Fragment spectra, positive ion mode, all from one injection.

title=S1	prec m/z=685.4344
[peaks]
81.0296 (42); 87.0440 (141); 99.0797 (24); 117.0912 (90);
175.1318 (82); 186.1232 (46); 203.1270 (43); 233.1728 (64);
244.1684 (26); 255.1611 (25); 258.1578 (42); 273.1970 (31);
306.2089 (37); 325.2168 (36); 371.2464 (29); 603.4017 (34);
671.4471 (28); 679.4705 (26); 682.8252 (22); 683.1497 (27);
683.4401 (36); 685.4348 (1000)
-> Ion formula probably C42H63NaO4P+. This ion alone may not settle the call. Retention 10.2 min.

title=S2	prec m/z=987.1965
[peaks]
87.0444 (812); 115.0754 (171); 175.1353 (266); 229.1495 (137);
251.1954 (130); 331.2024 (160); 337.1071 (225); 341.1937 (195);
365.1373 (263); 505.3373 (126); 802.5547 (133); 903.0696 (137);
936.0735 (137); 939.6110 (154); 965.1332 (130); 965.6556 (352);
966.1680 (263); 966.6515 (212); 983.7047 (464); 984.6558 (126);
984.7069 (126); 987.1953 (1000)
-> Fragments with one fitting formula: 115.0754 C6H11O2+, 87.0444 C4H7O2+. Retention 10.0 min.

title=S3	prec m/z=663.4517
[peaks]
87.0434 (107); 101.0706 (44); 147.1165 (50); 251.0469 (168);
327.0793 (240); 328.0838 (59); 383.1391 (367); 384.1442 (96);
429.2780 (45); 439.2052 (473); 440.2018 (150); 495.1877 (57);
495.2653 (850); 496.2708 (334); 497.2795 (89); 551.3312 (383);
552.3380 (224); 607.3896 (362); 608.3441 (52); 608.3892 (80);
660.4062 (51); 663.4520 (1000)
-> Likely Tris(2,4-di-tert-butylphenyl)phosphate, CC(C)(C)c1ccc(OP(=O)(Oc2ccc(C(C)(C)C)cc2C(C)(C)C)Oc2ccc(C(C)(C)C)cc2C(C)(C)C)c(C(C)(C)C)c1 (C42H63O4P, [M+H]+). Likely class: Organic phosphoric acids and derivatives. Retention 10.3 min.
Peak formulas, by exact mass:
663.4520 C42H64O4P+ precursor
607.3896 C38H56O4P+ loss of C4H8
552.3380 C34H49O4P+•
497.2795 C30H42O4P+
495.2653 C30H40O4P+
439.2052 C26H32O4P+
383.1391 C22H24O4P+
251.0469 C12H12O4P+
147.1165 C11H15+
Structure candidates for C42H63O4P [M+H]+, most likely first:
Tris(2,4-di-tert-butylphenyl)phosphate, CC(C)(C)c1ccc(OP(=O)(Oc2ccc(C(C)(C)C)cc2C(C)(C)C)Oc2ccc(C(C)(C)C)cc2C(C)(C)C)c(C(C)(C)C)c1 (0.81)
something else (0.19)

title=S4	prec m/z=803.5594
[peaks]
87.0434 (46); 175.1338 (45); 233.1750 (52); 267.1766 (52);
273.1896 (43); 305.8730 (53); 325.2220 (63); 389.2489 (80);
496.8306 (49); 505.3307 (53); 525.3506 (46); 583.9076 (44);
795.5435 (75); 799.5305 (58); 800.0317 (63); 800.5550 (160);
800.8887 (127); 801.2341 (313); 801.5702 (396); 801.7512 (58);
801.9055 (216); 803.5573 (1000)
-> Fragments with one fitting formula: 87.0434 C4H7O2+. Retention 10.3 min.

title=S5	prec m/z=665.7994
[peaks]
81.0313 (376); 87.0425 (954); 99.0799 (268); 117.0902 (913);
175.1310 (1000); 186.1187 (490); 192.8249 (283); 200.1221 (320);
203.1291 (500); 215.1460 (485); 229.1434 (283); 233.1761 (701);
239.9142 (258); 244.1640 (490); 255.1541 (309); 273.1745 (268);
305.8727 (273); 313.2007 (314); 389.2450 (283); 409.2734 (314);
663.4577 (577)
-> Reads as inorganic or metal-containing ion. A better scan would help confirm this. Retention 10.0 min.

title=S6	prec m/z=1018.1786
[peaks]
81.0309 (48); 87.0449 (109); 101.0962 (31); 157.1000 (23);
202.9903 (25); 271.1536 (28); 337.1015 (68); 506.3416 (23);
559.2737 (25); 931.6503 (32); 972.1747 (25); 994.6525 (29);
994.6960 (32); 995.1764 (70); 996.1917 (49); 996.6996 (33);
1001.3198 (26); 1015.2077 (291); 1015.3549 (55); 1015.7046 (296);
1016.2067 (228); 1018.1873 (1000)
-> Fragments with one fitting formula: 101.0962 C6H13O+, 87.0449 C4H7O2+. Retention 10.2 min.

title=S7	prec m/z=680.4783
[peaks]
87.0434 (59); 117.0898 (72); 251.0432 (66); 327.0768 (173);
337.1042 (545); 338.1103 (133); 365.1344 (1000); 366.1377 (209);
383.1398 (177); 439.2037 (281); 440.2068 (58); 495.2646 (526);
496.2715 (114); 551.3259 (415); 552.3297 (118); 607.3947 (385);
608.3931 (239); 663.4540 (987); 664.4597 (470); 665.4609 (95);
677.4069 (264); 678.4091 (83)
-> Ion formula probably C42H67NO4P+. Likely class: Organic phosphoric acids and derivatives. Retention 10.3 min.
Peak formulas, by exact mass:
663.4540 C42H64O4P+ loss of NH3
551.3259 C34H48O4P+
496.2715 C30H41O4P+•
495.2646 C30H40O4P+
439.2037 C26H32O4P+
383.1398 C22H24O4P+
327.0768 C18H16O4P+

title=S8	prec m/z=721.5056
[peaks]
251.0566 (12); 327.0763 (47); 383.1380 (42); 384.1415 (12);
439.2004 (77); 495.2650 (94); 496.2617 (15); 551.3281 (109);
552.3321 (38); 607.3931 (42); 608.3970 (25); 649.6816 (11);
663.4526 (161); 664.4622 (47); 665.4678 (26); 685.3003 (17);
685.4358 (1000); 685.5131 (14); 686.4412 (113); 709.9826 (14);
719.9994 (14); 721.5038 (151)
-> Ion formula probably C44H70N2O4P+. This ion alone may not settle the call. Some main peaks are unassigned, so the spectrum may be mixed. Retention 10.3 min.

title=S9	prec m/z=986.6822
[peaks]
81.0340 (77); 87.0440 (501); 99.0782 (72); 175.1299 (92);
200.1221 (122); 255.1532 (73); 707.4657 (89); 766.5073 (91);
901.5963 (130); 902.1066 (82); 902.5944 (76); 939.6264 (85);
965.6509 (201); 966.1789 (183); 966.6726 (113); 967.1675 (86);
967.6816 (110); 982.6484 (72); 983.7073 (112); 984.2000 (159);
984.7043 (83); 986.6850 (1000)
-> Neutral losses: HF to 966.6726. Fragments with one fitting formula: 87.0440 C4H7O2+, 81.0340 C5H5O+. Retention 10.0 min.

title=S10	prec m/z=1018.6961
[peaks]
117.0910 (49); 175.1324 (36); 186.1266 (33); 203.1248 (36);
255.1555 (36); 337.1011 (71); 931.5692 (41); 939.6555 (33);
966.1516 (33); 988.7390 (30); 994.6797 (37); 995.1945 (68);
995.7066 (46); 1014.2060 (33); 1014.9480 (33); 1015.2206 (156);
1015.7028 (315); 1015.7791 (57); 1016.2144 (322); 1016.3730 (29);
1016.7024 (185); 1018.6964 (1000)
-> Fragments with one fitting formula: 117.0910 C6H13O2+. Retention 10.2 min.

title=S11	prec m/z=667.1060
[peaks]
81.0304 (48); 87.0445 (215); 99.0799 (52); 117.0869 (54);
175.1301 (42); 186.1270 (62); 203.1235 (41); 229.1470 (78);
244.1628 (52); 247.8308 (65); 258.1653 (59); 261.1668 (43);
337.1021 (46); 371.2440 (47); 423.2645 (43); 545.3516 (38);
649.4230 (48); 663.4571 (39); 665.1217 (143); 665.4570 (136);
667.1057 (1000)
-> Reads as inorganic or metal-containing ion. A better scan would help confirm this. Retention 10.0 min.

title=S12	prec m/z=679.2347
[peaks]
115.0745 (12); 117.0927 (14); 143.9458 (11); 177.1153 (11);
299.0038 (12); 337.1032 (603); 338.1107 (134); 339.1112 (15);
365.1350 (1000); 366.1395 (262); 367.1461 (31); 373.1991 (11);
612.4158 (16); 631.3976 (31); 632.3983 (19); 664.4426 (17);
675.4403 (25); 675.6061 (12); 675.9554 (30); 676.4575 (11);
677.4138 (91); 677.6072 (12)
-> Ranked ion formulas (unconfirmed): C34H40NaO13+ (62% of fragment height). Retention 9.9 min.

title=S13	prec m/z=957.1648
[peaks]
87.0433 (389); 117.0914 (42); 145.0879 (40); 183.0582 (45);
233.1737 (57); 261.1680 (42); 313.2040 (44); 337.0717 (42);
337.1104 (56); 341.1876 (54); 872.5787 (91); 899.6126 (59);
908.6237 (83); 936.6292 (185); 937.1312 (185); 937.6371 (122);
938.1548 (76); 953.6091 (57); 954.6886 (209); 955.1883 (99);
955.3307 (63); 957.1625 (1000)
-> Fragments with one fitting formula: 117.0914 C6H13O2+, 87.0433 C4H7O2+. Retention 9.9 min.

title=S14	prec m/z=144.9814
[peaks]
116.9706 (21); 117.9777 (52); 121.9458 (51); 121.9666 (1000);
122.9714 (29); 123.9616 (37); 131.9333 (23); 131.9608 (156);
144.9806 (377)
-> Reads as inorganic or metal-containing ion. Retention 10.3 min.

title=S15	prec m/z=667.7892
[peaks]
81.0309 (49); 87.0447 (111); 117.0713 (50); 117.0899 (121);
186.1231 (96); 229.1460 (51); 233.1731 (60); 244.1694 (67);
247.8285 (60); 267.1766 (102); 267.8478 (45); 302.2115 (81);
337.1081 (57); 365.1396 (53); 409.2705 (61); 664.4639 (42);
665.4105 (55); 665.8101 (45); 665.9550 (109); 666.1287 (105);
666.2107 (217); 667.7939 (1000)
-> Reads as inorganic or metal-containing ion. A better scan would help confirm this. Retention 9.9 min.

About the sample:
Acquired on: maXis
Run type: blank
Dataset: Danone fermentation study
MassIVE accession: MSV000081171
